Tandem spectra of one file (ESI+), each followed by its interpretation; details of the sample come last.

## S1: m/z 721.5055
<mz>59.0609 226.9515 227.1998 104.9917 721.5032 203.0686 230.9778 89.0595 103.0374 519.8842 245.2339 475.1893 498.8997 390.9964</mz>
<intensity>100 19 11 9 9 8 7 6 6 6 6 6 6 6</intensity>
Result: Small ions: 89.0595 C4H9O2+, 59.0609 C2H7N2+. It comes off at 27.3 min.

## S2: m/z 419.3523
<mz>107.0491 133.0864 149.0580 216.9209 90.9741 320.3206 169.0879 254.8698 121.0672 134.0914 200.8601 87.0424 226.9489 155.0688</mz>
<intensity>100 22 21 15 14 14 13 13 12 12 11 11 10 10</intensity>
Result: Best ion formula, uncertain: C27H47O3+. Much of the strong signal is not assigned to this ion. It comes off at 27.5 min.

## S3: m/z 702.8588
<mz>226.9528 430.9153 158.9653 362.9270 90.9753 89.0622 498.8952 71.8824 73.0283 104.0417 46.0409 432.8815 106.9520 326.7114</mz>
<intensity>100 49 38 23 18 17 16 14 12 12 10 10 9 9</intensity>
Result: Likely salt cluster ion: C10H6O16F6Na9+. It comes off at 27.6 min.

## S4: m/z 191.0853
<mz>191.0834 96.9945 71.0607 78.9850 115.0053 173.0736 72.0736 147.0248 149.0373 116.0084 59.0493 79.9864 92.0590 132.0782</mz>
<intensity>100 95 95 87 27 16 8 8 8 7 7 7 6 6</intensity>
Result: Best ion formula, uncertain: C7H15N2O2S+. It comes off at 27.9 min.
Peaks: 59.0493 C3H7O+ (loss of C4H8N2OS); 71.0607 C3H7N2+ (loss of C4H8O2S); 78.9850 CH3O2S+ (loss of C6H12N2); 149.0373 C4H9N2O2S+ (loss of C3H6); 173.0736 C7H13N2OS+ (loss of H2O); 191.0834 C7H15N2O2S+ (precursor)

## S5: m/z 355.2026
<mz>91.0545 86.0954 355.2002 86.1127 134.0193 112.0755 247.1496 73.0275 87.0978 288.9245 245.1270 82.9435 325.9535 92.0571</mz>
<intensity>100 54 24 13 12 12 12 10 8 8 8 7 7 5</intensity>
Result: Best ion formula, uncertain: C21H27N2O3+. This scan alone may not settle the call. It comes off at 29.0 min.
Peaks: 73.0275 C3H5O2+; 86.0954 C5H12N+; 91.0545 C7H7+; 112.0755 C6H10NO+; 245.1270 C14H17N2O2+ (loss of C7H10O); 355.2002 C21H27N2O3+ (precursor)

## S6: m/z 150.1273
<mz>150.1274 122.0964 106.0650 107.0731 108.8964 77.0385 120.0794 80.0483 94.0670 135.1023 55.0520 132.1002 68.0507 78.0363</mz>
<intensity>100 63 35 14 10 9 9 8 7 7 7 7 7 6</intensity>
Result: C10H16N+; most likely C10H16N as [M]+. No structure assigned. Likely class: Pyridines and derivatives. This scan alone may not settle the call. It comes off at 27.6 min.
Possible structures for C10H16N [M]+ (probability): 1-ethyl-2,4,6-trimethylpyridin-1-ium, CC[n+]1c(C)cc(C)cc1C 5%; 1-ethyl-2,3,4-trimethylpyridin-1-ium, CC[n+]1ccc(C)c(C)c1C 4%; CC[n+]1cc(C)c(C)c(C)c1 (in silico) 3%; CC[n+]1cc(C)cc(C)c1C (in silico) 3%; other 85%
Peaks: 77.0385 C6H5+ (loss of C4H11N); 80.0483 C5H6N+ (loss of C5H10); 106.0650 C7H8N+ (loss of C3H8); 107.0731 C7H9N+•; 122.0964 C8H12N+ (loss of C2H4); 150.1274 C10H16N+ (precursor)

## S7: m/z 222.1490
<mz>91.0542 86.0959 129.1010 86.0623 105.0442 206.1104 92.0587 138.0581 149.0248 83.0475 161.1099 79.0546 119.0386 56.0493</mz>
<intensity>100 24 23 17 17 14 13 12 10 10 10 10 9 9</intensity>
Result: Best ion formula, uncertain: C13H20NO2+. Much of the strong signal is not assigned to this ion. It comes off at 27.7 min.

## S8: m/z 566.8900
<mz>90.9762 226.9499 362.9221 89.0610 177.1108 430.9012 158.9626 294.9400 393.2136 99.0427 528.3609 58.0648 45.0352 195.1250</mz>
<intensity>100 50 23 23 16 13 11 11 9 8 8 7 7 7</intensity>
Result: Likely inorganic or metal-containing ion. This scan alone may not settle the call. It comes off at 27.6 min.

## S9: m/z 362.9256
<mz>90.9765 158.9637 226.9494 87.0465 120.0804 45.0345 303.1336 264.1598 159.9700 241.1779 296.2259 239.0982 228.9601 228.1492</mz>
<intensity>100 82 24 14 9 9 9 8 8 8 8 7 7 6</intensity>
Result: Likely inorganic or metal-containing ion. It comes off at 27.6 min.

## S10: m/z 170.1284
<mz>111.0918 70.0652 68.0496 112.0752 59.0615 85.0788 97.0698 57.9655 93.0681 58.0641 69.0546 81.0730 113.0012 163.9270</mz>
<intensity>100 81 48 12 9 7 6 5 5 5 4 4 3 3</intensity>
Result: C8H16N3O+; most likely C8H15N3O as [M+H]+. No structure assigned. It comes off at 27.5 min.
Peaks: 58.0641 C3H8N+ (loss of C5H8N2O); 68.0496 C4H6N+ (loss of C4H10N2O); 70.0652 C4H8N+ (loss of C4H8N2O); 111.0918 C6H11N2+ (loss of C2H5NO); 112.0752 C6H10NO+ (loss of C2H6N2)

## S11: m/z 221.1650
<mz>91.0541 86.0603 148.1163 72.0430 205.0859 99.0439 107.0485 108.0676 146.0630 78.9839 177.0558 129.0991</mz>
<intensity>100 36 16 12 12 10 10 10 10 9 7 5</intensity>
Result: C13H21N2O+; most likely C13H20N2O as [M+H]+. No structure assigned. It comes off at 27.7 min.
Possible structures for C13H20N2O [M+H]+ (probability): 4-(1-phenylpropan-2-ylamino)butanamide, CC(Cc1ccccc1)NCCCC(N)=O 12%; other 88%
Peaks: 86.0603 C4H8NO+ (loss of C9H13N); 91.0541 C7H7+ (loss of C6H14N2O); 107.0485 C7H7O+ (loss of C6H14N2)

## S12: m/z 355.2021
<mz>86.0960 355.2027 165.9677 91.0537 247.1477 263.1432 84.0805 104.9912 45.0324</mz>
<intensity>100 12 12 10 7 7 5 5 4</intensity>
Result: Best ion formula, uncertain: C21H27N2O3+. This scan alone may not settle the call. It comes off at 28.4 min.
Peaks: 45.0324 C2H5O+; 84.0805 C5H10N+; 86.0960 C5H12N+; 91.0537 C7H7+; 247.1477 C19H19+ (loss of C2H8N2O3); 263.1432 C19H19O+ (loss of C2H8N2O2); 355.2027 C21H27N2O3+ (precursor)

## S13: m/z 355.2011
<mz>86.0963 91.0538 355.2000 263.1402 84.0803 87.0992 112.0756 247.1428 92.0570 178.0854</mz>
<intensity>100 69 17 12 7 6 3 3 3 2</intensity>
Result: Best ion formula, uncertain: C21H27N2O3+. This spectrum alone may not be enough to confirm it. It comes off at 27.5 min.
Peaks: 84.0803 C5H10N+; 86.0963 C5H12N+; 91.0538 C7H7+; 355.2000 C21H27N2O3+ (precursor)

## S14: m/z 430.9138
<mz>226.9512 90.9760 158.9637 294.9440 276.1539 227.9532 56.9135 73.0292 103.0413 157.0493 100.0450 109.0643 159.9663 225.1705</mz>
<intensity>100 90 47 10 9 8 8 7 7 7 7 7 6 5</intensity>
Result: Likely inorganic or metal-containing ion. It comes off at 27.6 min.

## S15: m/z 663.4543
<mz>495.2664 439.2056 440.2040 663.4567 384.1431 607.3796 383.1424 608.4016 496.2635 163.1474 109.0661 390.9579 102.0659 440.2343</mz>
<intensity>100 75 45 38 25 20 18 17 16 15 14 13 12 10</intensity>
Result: Best ion formula, uncertain: C42H64O4P+. It comes off at 27.2 min.

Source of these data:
Acquired on: Bruker Daltonics maXis series
Sample: run type: pooled QC; method: diluted 1:10 injection, positive mode
Study: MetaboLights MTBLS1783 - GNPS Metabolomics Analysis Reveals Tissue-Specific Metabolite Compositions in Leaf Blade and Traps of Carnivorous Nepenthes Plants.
